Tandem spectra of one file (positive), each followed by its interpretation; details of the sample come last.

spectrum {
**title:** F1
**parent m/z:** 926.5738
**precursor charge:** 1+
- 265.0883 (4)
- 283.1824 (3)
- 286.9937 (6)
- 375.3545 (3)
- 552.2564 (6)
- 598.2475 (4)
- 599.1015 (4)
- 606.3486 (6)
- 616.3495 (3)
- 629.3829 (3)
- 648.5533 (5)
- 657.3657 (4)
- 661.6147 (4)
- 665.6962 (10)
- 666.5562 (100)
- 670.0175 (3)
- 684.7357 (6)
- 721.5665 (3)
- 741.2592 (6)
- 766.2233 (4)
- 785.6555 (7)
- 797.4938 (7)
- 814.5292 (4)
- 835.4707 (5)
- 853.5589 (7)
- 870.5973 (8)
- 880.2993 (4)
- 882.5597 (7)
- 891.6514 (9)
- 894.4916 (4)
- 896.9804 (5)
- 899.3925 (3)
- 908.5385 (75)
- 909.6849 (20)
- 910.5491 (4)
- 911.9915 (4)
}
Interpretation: Tentative composition C49H85NO13P+. A better scan would help confirm this. It comes off at 24.3 min.
Assigned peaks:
- m/z 286.9937 C10H8O8P+
- m/z 552.2564 C24H43NO11P+
- m/z 666.5562 C40H77NO4P+
- m/z 797.4938 C43H74O11P+
- m/z 853.5589 C47H82O11P+ loss of C2H3NO2
- m/z 908.5385 C49H81O13P+•

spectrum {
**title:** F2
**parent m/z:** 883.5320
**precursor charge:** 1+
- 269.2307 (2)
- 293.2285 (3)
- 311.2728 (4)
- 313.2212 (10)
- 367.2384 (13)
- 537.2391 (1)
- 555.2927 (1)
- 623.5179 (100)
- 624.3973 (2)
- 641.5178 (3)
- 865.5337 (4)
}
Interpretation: A weak lead: PI 38:6, C47H79O13P, [M+H]+. A better scan would help confirm this. It comes off at 24.1 min.
Assigned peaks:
- m/z 367.2384 C21H36O3P+

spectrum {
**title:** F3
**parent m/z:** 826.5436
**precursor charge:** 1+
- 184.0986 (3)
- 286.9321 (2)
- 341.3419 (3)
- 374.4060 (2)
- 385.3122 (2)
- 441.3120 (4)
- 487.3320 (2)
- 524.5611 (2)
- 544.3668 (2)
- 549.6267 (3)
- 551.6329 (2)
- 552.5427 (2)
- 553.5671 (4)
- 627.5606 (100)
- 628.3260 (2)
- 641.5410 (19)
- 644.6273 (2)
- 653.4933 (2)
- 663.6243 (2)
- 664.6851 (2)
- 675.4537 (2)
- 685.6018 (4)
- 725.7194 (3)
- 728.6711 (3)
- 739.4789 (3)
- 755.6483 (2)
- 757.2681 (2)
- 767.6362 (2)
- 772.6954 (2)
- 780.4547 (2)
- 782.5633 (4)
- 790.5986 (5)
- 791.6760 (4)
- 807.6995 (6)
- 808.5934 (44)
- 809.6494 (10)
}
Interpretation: Tentative composition C41H81NO13P+. This ion alone may not settle the call. It comes off at 24.1 min.

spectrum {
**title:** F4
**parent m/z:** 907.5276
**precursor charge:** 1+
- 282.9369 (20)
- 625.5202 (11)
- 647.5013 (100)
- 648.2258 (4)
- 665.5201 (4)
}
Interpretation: Ion C47H81NaO13P+, likely [M+Na]+ of C47H81O13P; structure open. A better scan would help confirm this. It comes off at 24.6 min.
Assigned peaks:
- m/z 625.5202 C41H69O4+

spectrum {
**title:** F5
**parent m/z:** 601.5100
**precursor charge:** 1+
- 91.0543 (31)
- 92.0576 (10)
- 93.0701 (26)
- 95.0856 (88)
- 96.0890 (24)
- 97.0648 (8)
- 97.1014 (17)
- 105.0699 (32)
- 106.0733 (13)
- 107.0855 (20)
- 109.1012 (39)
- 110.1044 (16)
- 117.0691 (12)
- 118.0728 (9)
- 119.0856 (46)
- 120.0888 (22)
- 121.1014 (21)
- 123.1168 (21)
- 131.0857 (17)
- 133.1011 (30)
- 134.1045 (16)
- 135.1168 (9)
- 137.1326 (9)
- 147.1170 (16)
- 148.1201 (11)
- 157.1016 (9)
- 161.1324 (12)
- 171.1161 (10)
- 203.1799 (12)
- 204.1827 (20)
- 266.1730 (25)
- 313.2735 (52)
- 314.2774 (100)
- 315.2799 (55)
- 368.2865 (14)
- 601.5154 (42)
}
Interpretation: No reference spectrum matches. Formula: undetermined. Fragments with one fitting formula: 171.1161 C13H15+, 161.1324 C12H17+, 157.1016 C12H13+, 147.1170 C11H15+, 137.1326 C10H17+, 135.1168 C10H15+, 133.1011 C10H13+, 131.0857 C10H11+, 123.1168 C9H15+, 121.1014 C9H13+, 119.0856 C9H11+, 117.0691 C9H9+, 109.1012 C8H13+, 107.0855 C8H11+, 105.0699 C8H9+, 97.1014 C7H13+, 97.0648 C6H9O+, 95.0856 C7H11+, 93.0701 C7H9+, 91.0543 C7H7+. Often a marker: 91.0543 (benzyl or tropylium); isomers are possible. It comes off at 24.4 min.

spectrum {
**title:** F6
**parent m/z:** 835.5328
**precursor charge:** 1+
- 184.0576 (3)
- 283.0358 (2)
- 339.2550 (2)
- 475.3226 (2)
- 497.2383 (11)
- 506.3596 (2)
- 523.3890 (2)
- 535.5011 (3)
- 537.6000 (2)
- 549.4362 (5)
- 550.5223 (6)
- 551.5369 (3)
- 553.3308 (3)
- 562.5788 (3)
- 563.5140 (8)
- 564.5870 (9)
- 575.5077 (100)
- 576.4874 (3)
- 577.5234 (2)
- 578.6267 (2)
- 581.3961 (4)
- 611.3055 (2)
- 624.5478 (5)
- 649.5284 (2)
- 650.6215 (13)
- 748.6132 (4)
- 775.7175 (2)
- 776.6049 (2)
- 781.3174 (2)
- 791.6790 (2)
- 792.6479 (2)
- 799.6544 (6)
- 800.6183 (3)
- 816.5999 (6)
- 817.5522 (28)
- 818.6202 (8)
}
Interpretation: Tentative composition C43H80O13P+. It comes off at 24.3 min.

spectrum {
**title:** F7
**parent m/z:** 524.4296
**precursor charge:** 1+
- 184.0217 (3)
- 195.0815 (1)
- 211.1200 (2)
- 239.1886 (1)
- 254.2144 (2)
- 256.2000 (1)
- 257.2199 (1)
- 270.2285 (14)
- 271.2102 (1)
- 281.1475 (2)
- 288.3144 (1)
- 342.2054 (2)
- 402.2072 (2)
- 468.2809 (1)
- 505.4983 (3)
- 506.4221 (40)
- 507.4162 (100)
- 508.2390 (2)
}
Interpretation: Tentative composition C31H58NO5+. A better scan would help confirm this. It comes off at 24.2 min.

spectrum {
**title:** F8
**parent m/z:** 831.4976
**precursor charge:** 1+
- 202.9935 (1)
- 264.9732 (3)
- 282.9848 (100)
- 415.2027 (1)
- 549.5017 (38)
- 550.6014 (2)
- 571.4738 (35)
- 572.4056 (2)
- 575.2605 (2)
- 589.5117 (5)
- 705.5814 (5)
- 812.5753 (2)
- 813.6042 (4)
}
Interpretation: A weak lead: PI 32:1, C41H77O13P, [M+Na]+. This ion alone may not settle the call. It comes off at 24.2 min.
Assigned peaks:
- m/z 571.4738 C37H63O4+

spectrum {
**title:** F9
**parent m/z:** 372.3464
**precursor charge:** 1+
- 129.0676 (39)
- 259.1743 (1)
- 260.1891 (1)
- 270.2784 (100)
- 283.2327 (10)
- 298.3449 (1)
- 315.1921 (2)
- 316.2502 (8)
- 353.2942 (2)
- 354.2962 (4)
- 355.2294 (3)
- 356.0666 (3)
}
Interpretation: Ion formula C22H46NO3+; adduct and structure open. A better scan would help confirm this. It comes off at 24.6 min.
Assigned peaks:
- m/z 270.2784 C17H36NO+

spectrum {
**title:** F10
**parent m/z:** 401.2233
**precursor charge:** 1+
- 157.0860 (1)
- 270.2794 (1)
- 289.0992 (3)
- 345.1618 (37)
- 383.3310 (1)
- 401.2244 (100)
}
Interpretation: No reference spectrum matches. Tentative formulas, best first: C24H34O3P+ (81% of fragment height). Mass differences fit C4H8 to 345.1618. It comes off at 24.5 min.

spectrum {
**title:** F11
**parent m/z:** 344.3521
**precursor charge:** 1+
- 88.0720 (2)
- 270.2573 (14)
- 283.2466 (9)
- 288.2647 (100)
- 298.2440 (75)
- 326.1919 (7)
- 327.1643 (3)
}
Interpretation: Tentative composition C21H46NO2+. Some main peaks are unassigned, so the spectrum may be mixed. It comes off at 24.0 min.

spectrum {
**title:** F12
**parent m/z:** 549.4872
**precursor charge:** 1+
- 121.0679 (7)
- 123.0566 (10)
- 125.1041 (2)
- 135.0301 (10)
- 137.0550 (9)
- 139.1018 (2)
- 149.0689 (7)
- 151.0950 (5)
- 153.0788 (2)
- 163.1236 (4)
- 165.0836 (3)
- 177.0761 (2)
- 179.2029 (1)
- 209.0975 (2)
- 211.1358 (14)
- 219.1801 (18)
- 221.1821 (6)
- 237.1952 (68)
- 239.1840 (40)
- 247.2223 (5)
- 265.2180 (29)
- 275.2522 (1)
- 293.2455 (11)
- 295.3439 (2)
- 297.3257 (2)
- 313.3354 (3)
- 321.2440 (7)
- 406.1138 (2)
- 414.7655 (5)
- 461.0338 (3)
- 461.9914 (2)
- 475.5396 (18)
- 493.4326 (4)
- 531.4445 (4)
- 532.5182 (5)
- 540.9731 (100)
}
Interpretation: Ion formula C35H65O4+; adduct and structure open. A better scan would help confirm this. Some main peaks are unassigned, so the spectrum may be mixed. It comes off at 24.1 min.

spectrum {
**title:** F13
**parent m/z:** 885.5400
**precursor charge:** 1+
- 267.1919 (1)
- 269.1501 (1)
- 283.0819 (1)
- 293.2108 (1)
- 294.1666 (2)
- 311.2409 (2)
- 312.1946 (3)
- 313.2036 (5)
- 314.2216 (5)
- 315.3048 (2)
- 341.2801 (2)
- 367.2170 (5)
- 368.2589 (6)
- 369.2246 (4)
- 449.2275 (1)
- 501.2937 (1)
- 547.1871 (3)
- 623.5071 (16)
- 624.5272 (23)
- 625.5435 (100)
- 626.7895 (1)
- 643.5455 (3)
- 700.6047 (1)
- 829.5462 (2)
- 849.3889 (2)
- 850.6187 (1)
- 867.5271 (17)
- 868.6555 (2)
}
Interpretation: Tentative composition C47H80O13P+. The selected precursor is its M+2 isotope peak. It comes off at 24.2 min.

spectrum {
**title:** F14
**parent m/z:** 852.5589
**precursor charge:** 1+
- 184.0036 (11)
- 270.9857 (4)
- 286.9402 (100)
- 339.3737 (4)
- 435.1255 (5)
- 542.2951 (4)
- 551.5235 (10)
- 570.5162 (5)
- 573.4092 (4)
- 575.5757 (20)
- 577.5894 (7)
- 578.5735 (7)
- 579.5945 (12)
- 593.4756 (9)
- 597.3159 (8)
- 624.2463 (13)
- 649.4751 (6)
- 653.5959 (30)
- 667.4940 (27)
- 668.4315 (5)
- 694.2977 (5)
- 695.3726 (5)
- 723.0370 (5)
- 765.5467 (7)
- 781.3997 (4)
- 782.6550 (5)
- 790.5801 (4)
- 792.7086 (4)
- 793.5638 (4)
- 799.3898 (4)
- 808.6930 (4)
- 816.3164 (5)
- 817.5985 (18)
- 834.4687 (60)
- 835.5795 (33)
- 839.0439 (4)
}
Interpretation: Tentative composition C43H83NO13P+. A better scan would help confirm this. Some main peaks are unassigned, so the spectrum may be mixed. It comes off at 24.3 min.

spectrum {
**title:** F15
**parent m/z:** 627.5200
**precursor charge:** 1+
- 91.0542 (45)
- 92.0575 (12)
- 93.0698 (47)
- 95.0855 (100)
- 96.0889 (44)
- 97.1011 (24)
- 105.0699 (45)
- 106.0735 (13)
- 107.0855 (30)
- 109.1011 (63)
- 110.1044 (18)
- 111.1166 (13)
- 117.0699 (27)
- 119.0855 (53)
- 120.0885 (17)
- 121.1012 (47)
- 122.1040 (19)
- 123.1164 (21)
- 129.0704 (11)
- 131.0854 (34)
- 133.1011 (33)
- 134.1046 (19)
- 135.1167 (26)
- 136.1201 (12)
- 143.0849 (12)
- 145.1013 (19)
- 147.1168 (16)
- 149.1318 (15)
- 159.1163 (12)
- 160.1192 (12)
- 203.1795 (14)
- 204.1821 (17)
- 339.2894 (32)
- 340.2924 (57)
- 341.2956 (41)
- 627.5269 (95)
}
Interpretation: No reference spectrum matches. Formula: undetermined. Fragments with one fitting formula: 159.1163 C12H15+, 149.1318 C11H17+, 147.1168 C11H15+, 145.1013 C11H13+, 143.0849 C11H11+, 135.1167 C10H15+, 133.1011 C10H13+, 131.0854 C10H11+, 129.0704 C10H9+, 123.1164 C9H15+, 121.1012 C9H13+, 119.0855 C9H11+, 117.0699 C9H9+, 111.1166 C8H15+, 109.1011 C8H13+, 107.0855 C8H11+, 105.0699 C8H9+, 97.1011 C7H13+, 95.0855 C7H11+, 93.0698 C7H9+, 91.0542 C7H7+. Often a marker: 91.0542 (benzyl or tropylium); isomers are possible. It comes off at 24.6 min.

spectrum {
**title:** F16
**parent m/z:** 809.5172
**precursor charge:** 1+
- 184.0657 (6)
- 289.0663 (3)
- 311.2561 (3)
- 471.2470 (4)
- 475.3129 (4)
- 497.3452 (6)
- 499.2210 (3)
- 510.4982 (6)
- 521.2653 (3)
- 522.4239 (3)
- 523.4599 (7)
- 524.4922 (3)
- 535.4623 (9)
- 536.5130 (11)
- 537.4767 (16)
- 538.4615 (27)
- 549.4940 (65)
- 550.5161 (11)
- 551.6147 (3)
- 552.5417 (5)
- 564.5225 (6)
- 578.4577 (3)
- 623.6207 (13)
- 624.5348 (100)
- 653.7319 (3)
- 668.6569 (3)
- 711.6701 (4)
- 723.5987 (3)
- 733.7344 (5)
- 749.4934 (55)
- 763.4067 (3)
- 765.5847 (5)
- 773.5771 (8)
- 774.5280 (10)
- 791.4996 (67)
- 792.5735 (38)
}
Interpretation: A weak lead: PI 32:1, C41H77O13P, [M+H]+. It comes off at 24.1 min.

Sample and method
Source: Homo sapiens
Instrument: LTQ Orbitrap Velos
Preparation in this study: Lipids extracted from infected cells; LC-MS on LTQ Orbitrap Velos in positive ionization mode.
Sample: time: 48 h post-infection; treatment: icSARS-CoV delta ORF6 mutant infection; dose: MOI 5; material: cells; method: lipidomics, positive ionization, LTQ Orbitrap Velos; strain: 2B4
Data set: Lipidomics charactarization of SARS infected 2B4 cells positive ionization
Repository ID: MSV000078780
